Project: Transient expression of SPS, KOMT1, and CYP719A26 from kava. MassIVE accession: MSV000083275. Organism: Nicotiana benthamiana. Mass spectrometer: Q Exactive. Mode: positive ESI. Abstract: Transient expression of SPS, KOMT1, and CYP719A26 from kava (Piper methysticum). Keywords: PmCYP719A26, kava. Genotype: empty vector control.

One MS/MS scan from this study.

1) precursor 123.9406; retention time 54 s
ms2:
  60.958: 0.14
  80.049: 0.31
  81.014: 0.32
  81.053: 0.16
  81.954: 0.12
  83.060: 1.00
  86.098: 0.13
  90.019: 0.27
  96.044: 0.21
Unknown.
